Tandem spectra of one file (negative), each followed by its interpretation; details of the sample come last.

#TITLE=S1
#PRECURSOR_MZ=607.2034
59.014 4 C2H3O2-
71.014 5 C3H3O2-
89.025 7 C3H5O3-
93.035 15 C6H5O-
119.050 67 C8H7O-
125.025 4 C6H5O3-
150.032 8
178.027 24 C9H6O4-•
193.051 55 C10H9O4-
233.066 4 C9H13O7-
293.088 4 C11H17O9-
313.108 100 C18H17O5-
314.112 8
607.205 8 C29H35O14- (precursor)
END
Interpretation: [M-H]- of C29H36O14; a weak lead is COc1c(C)c(O)c2c(c1C)OC(c1ccc(OC3OC(COC4OCC(O)(CO)C4O)C(O)C(O)C3O)cc1)CC2=O or something close to it. Class: Flavonoids. Estimated probability 0.51. CE 27.5.
Structure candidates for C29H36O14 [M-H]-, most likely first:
- COc1c(C)c(O)c2c(c1C)OC(c1ccc(OC3OC(COC4OCC(O)(CO)C4O)C(O)C(O)C3O)cc1)CC2=O, p=0.31
- COc1c(C)c(OC2OC(COC3OCC(O)(CO)C3O)C(O)C(O)C2O)c(C)c2c1C(=O)CC(c1ccc(O)cc1)O2 (in silico), p=0.07
- something else, p=0.62

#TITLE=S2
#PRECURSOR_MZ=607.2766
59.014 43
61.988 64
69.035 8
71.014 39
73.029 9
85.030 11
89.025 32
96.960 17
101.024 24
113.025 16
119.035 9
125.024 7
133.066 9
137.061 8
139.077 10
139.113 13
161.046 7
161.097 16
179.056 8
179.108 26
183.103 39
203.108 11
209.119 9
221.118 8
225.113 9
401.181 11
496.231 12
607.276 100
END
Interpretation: Small ions: 161.046 C6H9O5-, 139.113 C9H15O-, 125.024 C6H5O3-, 119.035 C4H7O4-, 113.025 C5H5O3-, 101.024 C4H5O3-, 89.025 C3H5O3-, 85.030 C4H5O2-, 73.029 C3H5O2-, 71.014 C3H3O2-, 69.035 C4H5O-, 59.014 C2H3O2-. Often a marker: 113.025 (hexuronic acid or hexose fragment), 89.025 (lactate); isomers are possible. CE 27.5.

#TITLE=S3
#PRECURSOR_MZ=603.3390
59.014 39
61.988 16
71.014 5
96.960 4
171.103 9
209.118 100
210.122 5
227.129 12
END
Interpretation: Small ions: 171.103 C9H15O3-, 71.014 C3H3O2-, 59.014 C2H3O2-. CE 27.5.

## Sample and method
Study organism: Syzygium hancei
MS platform: Q Exactive
Study: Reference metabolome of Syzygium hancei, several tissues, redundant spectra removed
